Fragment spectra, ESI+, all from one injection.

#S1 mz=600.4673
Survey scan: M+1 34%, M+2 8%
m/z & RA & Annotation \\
584.4448 & 23 &  \\
386.2471 & 13 &  \\
385.2437 & 11 & C17H37O9+ \\
368.2366 & 9 &  \\
327.2019 & 9 & C14H31O8+ \\
177.1123 & 19 & C8H17O4+ \\
141.1638 & 15 & C10H21+ \\
134.0893 & 14 &  \\
133.0859 & 58 &  \\
117.0911 & 15 & C6H13O2+ \\
103.0753 & 15 & C5H11O2+ \\
99.1169 & 11 & C7H15+ \\
90.0631 & 16 &  \\
89.0598 & 100 & C4H9O2+ \\
87.0442 & 16 & C4H7O2+ \\
86.1047 & 21 &  \\
85.1014 & 87 & C6H13+ \\
72.0894 & 18 &  \\
71.0860 & 90 & C5H11+ \\
59.0498 & 52 & C3H7O+ \\
58.0739 & 13 &  \\
57.0705 & 77 & C4H9+ \\
Best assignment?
Tentatively CCCCCCCCCCOCC(C)OCC(C)OCCOCCOCCOCCOCCOCCOCCO or a related isomer (C30H62O10, [M+NH4]+). Class: Organooxygen compounds. Estimated probability 0.64. Elutes at 14.2 min. Energy setting: 30.
Candidates for C30H62O10 [M+NH4]+, with the chance of each: 64% CCCCCCCCCCOCC(C)OCC(C)OCCOCCOCCOCCOCCOCCOCCO | 7% Polidocanol, CCCCCCCCCCCCOCCOCCOCCOCCOCCOCCOCCOCCOCCO | 29% other

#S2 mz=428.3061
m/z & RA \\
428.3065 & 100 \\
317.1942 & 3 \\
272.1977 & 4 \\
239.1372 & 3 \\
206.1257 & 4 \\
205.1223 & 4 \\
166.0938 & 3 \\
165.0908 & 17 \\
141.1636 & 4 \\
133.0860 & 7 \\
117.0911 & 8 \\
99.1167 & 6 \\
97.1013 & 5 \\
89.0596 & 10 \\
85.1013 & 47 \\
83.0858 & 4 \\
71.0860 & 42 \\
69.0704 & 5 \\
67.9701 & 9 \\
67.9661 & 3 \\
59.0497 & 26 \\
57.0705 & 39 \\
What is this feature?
By mass alone: 141.1636 C10H21+, 117.0911 C6H13O2+, 99.1167 C7H15+, 97.1013 C7H13+, 89.0596 C4H9O2+, 85.1013 C6H13+, 83.0858 C6H11+, 71.0860 C5H11+, 69.0704 C5H9+, 59.0497 C3H7O+, 57.0705 C4H9+. No confident formula. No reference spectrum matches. The spectrum may be mixed. Elutes at 14.4 min. Energy setting: 30.

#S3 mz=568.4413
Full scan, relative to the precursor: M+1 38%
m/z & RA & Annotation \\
568.4422 & 100 & precursor \\
335.2079 & 4 &  \\
177.1122 & 4 & C8H17O4+ \\
142.9382 & 5 &  \\
141.1638 & 13 & C10H21+ \\
133.0860 & 19 &  \\
117.0911 & 6 & C6H13O2+ \\
115.0754 & 30 & C6H11O2+ \\
103.0753 & 8 & C5H11O2+ \\
101.0598 & 31 & C5H9O2+ \\
99.1169 & 8 & C7H15+ \\
97.0648 & 6 & C6H9O+ \\
89.0598 & 32 & C4H9O2+ \\
87.0442 & 8 & C4H7O2+ \\
85.1014 & 67 & C6H13+ \\
83.0857 & 3 &  \\
73.0653 & 3 &  \\
71.0861 & 65 & C5H11+ \\
69.0706 & 5 & C5H9+ \\
59.0498 & 27 & C3H7O+ \\
57.0705 & 54 & C4H9+ \\
57.0341 & 5 & C3H5O+ \\
Identity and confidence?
Likely formula C29H58O9 ([M+NH4]+, ion C29H62NO9+). Estimated probability 0.88. Elutes at 14.6 min. Energy setting: 30.

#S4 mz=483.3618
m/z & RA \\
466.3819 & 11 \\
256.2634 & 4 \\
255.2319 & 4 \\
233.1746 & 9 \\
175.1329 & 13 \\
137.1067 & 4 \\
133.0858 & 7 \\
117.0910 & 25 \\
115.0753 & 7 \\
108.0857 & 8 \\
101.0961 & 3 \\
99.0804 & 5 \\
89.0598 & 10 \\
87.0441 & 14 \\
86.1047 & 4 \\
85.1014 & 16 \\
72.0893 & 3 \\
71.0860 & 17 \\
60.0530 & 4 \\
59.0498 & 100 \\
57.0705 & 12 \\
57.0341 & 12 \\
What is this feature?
By mass alone: 117.0910 C6H13O2+, 115.0753 C6H11O2+, 89.0598 C4H9O2+, 87.0441 C4H7O2+, 85.1014 C6H13+, 71.0860 C5H11+, 59.0498 C3H7O+, 57.0705 C4H9+, 57.0341 C3H5O+. No confident formula. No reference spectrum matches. The spectrum may be mixed. Elutes at 14.6 min. Energy setting: 30.

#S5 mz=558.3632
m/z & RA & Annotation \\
558.3635 & 5 & precursor \\
401.1803 & 7 & C19H29O9+ (C10H23N lost) \\
256.2637 & 5 & C16H34NO+ \\
233.1747 & 5 & C12H25O4+ \\
194.0535 & 4 &  \\
193.0496 & 73 & C10H9O4+ \\
175.1327 & 9 & C9H19O3+ \\
149.0235 & 8 & C8H5O3+ \\
141.1637 & 8 & C10H21+ \\
133.0860 & 10 &  \\
117.0911 & 25 & C6H13O2+ \\
115.0755 & 5 & C6H11O2+ \\
101.0598 & 8 & C5H9O2+ \\
99.1167 & 5 & C7H15+ \\
89.0598 & 23 & C4H9O2+ \\
87.0443 & 5 & C4H7O2+ \\
85.1014 & 34 & C6H13+ \\
71.0860 & 34 & C5H11+ \\
60.0532 & 5 &  \\
59.0498 & 100 & C3H7O+ \\
57.0705 & 26 & C4H9+ \\
57.0342 & 8 & C3H5O+ \\
Identity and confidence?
Best ion formula, uncertain: C29H52NO9+. Estimated probability 0.54. The spectrum may be mixed. Elutes at 14.3 min. Energy setting: 30.

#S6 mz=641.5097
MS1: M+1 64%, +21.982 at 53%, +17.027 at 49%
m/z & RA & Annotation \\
623.5002 & 47 & C36H67N2O6+ (H2O lost) \\
399.2855 & 23 & C21H39N2O5+ \\
381.2748 & 24 & C21H37N2O4+ \\
330.2641 & 15 & C18H36NO4+ \\
312.2523 & 18 & C18H34NO3+ \\
294.2429 & 84 & C18H32NO2+ \\
266.2480 & 30 & C17H32NO+ \\
237.2213 & 66 & C16H29O+ \\
145.0608 & 73 & C5H9N2O3+ \\
117.0909 & 24 & C6H13O2+ \\
106.0499 & 56 & C3H8NO3+ \\
101.0597 & 14 & C5H9O2+ \\
97.1011 & 16 & C7H13+ \\
89.0597 & 30 &  \\
87.0442 & 40 & C4H7O2+ \\
85.1013 & 11 & C6H13+ \\
83.0857 & 18 & C6H11+ \\
69.0705 & 13 & C5H9+ \\
60.0449 & 22 & C2H6NO+ \\
59.0498 & 100 & C3H7O+ \\
57.0705 & 18 & C4H9+ \\
57.0341 & 17 & C3H5O+ \\
What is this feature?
Tentatively Topostin D (D640), CCCCCCCCCCCCCC(CC(=O)NCC(=O)NC(CO)C(=O)O)OC(=O)CCCCCCCCCCCC(C)C or a related isomer (C36H68N2O7, [M+H]+). Class: Carboxylic acids and derivatives. Estimated probability 0.51. Elutes at 14.7 min. Energy setting: 30.

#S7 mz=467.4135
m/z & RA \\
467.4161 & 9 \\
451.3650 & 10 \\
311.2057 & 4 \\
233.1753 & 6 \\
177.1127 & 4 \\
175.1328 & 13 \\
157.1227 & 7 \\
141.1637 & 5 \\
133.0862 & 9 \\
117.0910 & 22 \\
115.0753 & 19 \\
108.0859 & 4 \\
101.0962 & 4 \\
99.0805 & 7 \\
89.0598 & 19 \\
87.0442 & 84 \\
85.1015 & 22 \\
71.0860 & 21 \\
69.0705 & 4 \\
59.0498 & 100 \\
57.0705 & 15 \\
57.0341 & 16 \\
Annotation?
By mass alone: 157.1227 C9H17O2+, 117.0910 C6H13O2+, 115.0753 C6H11O2+, 99.0805 C6H11O+, 89.0598 C4H9O2+, 87.0442 C4H7O2+, 85.1015 C6H13+, 71.0860 C5H11+, 59.0498 C3H7O+, 57.0705 C4H9+, 57.0341 C3H5O+. No confident formula. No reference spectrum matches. The spectrum may be mixed. Elutes at 14.7 min. Energy setting: 30.

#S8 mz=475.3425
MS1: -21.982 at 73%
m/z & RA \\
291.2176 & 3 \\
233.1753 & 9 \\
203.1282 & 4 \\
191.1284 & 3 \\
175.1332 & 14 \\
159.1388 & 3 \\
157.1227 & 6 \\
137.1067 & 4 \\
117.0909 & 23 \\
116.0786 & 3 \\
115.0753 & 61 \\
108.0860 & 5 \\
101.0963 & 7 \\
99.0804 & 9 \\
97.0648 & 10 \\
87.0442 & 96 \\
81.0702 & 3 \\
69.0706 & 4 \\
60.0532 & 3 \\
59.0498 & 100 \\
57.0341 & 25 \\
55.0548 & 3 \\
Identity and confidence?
By mass alone: 157.1227 C9H17O2+, 117.0909 C6H13O2+, 115.0753 C6H11O2+, 101.0963 C6H13O+, 99.0804 C6H11O+, 97.0648 C6H9O+, 87.0442 C4H7O2+, 59.0498 C3H7O+, 57.0341 C3H5O+. No confident formula. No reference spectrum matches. Elutes at 14.8 min. Energy setting: 30.

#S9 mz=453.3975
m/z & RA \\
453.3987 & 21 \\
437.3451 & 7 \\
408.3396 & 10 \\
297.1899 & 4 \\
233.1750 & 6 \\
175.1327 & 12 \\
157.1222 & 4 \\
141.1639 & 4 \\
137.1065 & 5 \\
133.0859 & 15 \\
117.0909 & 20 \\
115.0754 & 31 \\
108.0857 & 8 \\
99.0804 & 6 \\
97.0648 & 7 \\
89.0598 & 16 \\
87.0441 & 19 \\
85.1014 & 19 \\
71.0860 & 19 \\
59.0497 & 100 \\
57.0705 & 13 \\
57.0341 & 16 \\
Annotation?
By mass alone: 117.0909 C6H13O2+, 115.0754 C6H11O2+, 99.0804 C6H11O+, 97.0648 C6H9O+, 89.0598 C4H9O2+, 87.0441 C4H7O2+, 85.1014 C6H13+, 71.0860 C5H11+, 59.0497 C3H7O+, 57.0705 C4H9+, 57.0341 C3H5O+. No confident formula. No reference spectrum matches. The spectrum may be mixed. Elutes at 14.3 min. Energy setting: 30.

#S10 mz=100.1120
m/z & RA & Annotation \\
100.1121 & 33 & precursor \\
84.0891 & 6 &  \\
83.0857 & 100 & C6H11+ (NH3 lost) \\
82.0651 & 6 &  \\
72.0815 & 5 & C4H10N+ (C2H4 lost) \\
71.1006 & 3 &  \\
66.9823 & 3 &  \\
59.9308 & 5 &  \\
56.0501 & 10 & C3H6N+ (C3H8 lost) \\
55.0549 & 62 & C4H7+ (C2H7N lost) \\
Which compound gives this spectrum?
Likely formula C6H13N ([M+H]+, ion C6H14N+). Class: Organonitrogen compounds. Estimated probability 0.85. The spectrum may be mixed. Elutes at 14.5 min. Energy setting: 30.
Candidates for C6H13N [M+H]+, with the chance of each: 12% Cyclohexylamine, NC1CCCCC1 | 4% 2,2,3,3-tetramethylaziridine, CC1(C)NC1(C)C | 84% other

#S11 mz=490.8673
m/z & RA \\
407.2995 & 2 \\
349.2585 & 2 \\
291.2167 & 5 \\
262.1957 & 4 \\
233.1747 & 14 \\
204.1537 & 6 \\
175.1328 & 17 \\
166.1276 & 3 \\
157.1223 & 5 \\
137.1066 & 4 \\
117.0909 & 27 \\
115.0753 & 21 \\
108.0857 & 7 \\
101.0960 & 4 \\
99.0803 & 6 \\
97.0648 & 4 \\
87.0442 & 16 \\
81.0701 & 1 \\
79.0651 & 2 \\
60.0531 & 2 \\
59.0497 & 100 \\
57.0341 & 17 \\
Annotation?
By mass alone: 117.0909 C6H13O2+, 115.0753 C6H11O2+, 99.0803 C6H11O+, 87.0442 C4H7O2+, 59.0497 C3H7O+, 57.0341 C3H5O+. No confident formula. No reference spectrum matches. The spectrum may be mixed. Elutes at 14.6 min. Energy setting: 30.

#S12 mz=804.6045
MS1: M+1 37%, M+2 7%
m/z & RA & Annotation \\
804.6046 & 21 & precursor \\
237.0758 & 5 & C12H13O5+ \\
206.0574 & 5 &  \\
193.0491 & 8 & C10H9O4+ \\
177.1120 & 8 & C8H17O4+ \\
175.1332 & 7 & C9H19O3+ \\
149.0237 & 6 & C8H5O3+ \\
141.1636 & 7 & C10H21+ \\
133.0858 & 28 &  \\
117.0910 & 24 & C6H13O2+ \\
115.0755 & 6 & C6H11O2+ \\
110.0364 & 11 & C6H6O2+• \\
101.0599 & 6 & C5H9O2+ \\
99.0804 & 7 & C6H11O+ \\
89.0598 & 54 & C4H9O2+ \\
87.0441 & 34 & C4H7O2+ \\
85.1014 & 34 & C6H13+ \\
73.0288 & 7 & C3H5O2+ \\
71.0860 & 34 & C5H11+ \\
59.0498 & 100 & C3H7O+ \\
57.0705 & 28 & C4H9+ \\
57.0341 & 16 & C3H5O+ \\
What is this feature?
Likely formula C40H82O14 ([M+NH4]+, ion C40H86NO14+). Estimated probability 0.74. Elutes at 14.7 min. Energy setting: 30.
Candidates for C40H82O14 [M+NH4]+, with the chance of each: 15% CCCCCCCCCCOCC(C)OCC(C)OCC(C)OCC(C)OCCOCCOCCOCCOCCOCCOCCOCCOCCO (in silico) | 85% other

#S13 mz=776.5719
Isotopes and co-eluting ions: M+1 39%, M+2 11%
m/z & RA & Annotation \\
776.5732 & 49 & precursor \\
543.3403 & 6 &  \\
503.3077 & 10 & C22H47O12+ \\
221.1385 & 7 & C10H21O5+ \\
193.0497 & 10 & C10H9O4+ \\
177.1121 & 19 & C8H17O4+ \\
149.0235 & 7 & C8H5O3+ \\
141.1637 & 6 & C10H21+ \\
133.0859 & 50 &  \\
117.0911 & 25 & C6H13O2+ \\
115.0751 & 8 & C6H11O2+ \\
110.0363 & 14 & C6H6O2+• \\
89.0598 & 100 & C4H9O2+ \\
87.0441 & 34 & C4H7O2+ \\
85.1014 & 50 & C6H13+ \\
73.0653 & 8 & C4H9O+ \\
73.0288 & 12 & C3H5O2+ \\
71.0860 & 50 & C5H11+ \\
68.0408 & 6 &  \\
59.0498 & 93 & C3H7O+ \\
57.0705 & 46 & C4H9+ \\
57.0342 & 14 & C3H5O+ \\
Which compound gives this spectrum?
Likely formula C38H78O14 ([M+NH4]+, ion C38H82NO14+). Class: Organooxygen compounds. This scan alone may not settle the call. Estimated probability 0.87. Elutes at 14.3 min. Energy setting: 30.
Candidates for C38H78O14 [M+NH4]+, with the chance of each: 38% CCCCCCCCCCCCOCCOCCOCCOCCOCCOCCOCCOCCOCCOCCOCCOCCOCCO | 62% other

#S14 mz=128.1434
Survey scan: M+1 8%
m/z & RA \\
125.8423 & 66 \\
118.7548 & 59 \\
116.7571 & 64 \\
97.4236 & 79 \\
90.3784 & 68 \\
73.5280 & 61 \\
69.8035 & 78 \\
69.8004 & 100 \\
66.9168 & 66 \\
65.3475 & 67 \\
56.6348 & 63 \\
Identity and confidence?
Ion formula C8H18N+; adduct and structure open. This scan alone may not settle the call. Some main peaks are unassigned, so the spectrum may be mixed. Elutes at 14.8 min. Energy setting: 30.

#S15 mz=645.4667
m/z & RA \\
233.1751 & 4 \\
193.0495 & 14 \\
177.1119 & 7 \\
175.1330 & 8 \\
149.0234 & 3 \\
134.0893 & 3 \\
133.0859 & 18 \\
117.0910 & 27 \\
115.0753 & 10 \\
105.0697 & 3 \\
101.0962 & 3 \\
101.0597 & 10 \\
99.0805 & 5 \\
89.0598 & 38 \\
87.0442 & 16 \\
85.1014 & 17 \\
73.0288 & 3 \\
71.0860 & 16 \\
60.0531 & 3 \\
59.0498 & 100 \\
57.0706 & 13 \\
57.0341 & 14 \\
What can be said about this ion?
By mass alone: 117.0910 C6H13O2+, 115.0753 C6H11O2+, 101.0597 C5H9O2+, 89.0598 C4H9O2+, 87.0442 C4H7O2+, 85.1014 C6H13+, 71.0860 C5H11+, 59.0498 C3H7O+, 57.0706 C4H9+, 57.0341 C3H5O+. No confident formula. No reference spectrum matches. The spectrum may be mixed. Elutes at 14.3 min. Energy setting: 30.

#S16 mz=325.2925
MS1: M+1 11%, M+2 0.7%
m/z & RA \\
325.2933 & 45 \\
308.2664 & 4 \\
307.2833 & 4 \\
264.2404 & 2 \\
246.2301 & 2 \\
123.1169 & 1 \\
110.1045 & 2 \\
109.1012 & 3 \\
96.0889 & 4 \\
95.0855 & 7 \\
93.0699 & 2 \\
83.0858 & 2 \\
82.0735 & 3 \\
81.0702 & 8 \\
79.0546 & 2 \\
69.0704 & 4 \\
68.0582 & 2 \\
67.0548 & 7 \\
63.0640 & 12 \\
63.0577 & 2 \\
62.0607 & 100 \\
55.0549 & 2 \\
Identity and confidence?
A weak lead: Cer 20:1;O2, C20H39NO3, [M+H-H2O]+. What was isolated is the M+1 isotope of that ion. Estimated probability 0.61. Elutes at 14.0 min. Energy setting: 30.

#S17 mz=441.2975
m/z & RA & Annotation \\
441.2977 & 100 & precursor \\
423.3624 & 12 &  \\
229.1953 & 4 & C17H25+ \\
215.1800 & 4 & C16H23+ \\
203.1797 & 8 & C15H23+ \\
189.1640 & 5 & C14H21+ \\
177.1637 & 4 & C13H21+ \\
175.1482 & 5 & C13H19+ \\
165.0911 & 12 & C10H13O2+ \\
163.1482 & 6 & C12H19+ \\
161.1327 & 5 & C12H17+ \\
149.1327 & 5 & C11H17+ \\
147.1167 & 4 & C11H15+ \\
135.1168 & 8 & C10H15+ \\
133.1011 & 5 &  \\
121.1014 & 6 & C9H13+ \\
119.0856 & 5 & C9H11+ \\
111.0805 & 5 & C7H11O+ \\
109.1013 & 9 & C8H13+ \\
107.0856 & 7 & C8H11+ \\
95.0855 & 15 & C7H11+ \\
81.0701 & 7 & C6H9+ \\
What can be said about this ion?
A weak lead: MG 23:5, C26H42O4, [M+Na]+. This ion alone may not settle the call. Estimated probability 0.59. The spectrum may be mixed. Elutes at 14.3 min. Energy setting: 30.

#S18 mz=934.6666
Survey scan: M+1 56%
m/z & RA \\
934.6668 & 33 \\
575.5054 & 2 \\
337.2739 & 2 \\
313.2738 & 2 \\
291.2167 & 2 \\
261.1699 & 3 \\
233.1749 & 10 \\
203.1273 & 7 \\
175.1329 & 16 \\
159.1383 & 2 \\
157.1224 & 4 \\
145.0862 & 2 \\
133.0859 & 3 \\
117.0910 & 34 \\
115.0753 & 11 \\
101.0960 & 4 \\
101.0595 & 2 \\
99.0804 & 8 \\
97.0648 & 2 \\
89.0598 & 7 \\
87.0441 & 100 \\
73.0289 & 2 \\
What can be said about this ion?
By mass alone: 117.0910 C6H13O2+, 115.0753 C6H11O2+, 99.0804 C6H11O+, 89.0598 C4H9O2+, 87.0441 C4H7O2+. No confident formula. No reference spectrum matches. Elutes at 14.7 min. Energy setting: 30.

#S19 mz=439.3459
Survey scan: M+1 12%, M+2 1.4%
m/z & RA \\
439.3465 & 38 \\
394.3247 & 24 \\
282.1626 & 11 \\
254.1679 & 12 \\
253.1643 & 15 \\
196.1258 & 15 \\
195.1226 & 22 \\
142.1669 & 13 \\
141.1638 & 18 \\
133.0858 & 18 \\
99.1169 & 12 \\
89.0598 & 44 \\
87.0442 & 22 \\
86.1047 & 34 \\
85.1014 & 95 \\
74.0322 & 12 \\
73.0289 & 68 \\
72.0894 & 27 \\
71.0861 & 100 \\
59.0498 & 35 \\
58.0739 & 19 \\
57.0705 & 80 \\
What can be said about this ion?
Likely formula C22H44O7 ([M+NH4]+, ion C22H48NO7+). What was isolated is the M+1 isotope of that ion. Estimated probability 0.81. Elutes at 14.5 min. Energy setting: 30.

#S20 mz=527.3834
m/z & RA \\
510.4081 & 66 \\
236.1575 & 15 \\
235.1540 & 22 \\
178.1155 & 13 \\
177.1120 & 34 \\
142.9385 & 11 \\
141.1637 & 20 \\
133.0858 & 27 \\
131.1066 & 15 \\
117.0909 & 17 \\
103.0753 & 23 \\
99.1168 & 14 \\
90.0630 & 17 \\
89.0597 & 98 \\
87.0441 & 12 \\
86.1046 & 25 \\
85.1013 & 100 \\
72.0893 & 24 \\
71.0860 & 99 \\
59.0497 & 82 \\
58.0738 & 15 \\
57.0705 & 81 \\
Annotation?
By mass alone: 141.1637 C10H21+, 131.1066 C7H15O2+, 117.0909 C6H13O2+, 103.0753 C5H11O2+, 99.1168 C7H15+, 89.0597 C4H9O2+, 87.0441 C4H7O2+, 85.1013 C6H13+, 71.0860 C5H11+, 59.0497 C3H7O+, 57.0705 C4H9+. No confident formula. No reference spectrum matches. The spectrum may be mixed. Elutes at 14.6 min. Energy setting: 30.

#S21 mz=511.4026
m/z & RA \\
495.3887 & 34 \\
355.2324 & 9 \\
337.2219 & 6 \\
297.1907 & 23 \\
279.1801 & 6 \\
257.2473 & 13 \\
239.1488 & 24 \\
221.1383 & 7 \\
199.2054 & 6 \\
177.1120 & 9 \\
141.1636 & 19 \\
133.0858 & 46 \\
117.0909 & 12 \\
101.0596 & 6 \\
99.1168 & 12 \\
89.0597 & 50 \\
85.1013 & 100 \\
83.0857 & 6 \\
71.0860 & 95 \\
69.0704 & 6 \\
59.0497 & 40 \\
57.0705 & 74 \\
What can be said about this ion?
By mass alone: 141.1636 C10H21+, 117.0909 C6H13O2+, 101.0596 C5H9O2+, 99.1168 C7H15+, 89.0597 C4H9O2+, 85.1013 C6H13+, 83.0857 C6H11+, 71.0860 C5H11+, 69.0704 C5H9+, 59.0497 C3H7O+, 57.0705 C4H9+. No confident formula. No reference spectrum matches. Elutes at 14.4 min. Energy setting: 30.

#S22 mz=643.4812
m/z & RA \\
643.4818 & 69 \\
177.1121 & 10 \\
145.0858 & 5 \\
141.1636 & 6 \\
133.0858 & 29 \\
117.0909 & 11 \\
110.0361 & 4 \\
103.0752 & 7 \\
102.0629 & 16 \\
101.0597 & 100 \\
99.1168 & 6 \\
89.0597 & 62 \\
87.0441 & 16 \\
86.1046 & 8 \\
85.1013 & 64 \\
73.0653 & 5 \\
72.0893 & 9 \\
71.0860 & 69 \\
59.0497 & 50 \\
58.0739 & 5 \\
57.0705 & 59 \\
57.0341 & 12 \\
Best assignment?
Likely formula C32H64O11 ([M+NH4]+, ion C32H68NO11+). What was isolated is the M+1 isotope of that ion. Estimated probability 0.72. Elutes at 14.2 min. Energy setting: 30.

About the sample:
MS platform: Thermo Scientific Q Exactive Plus
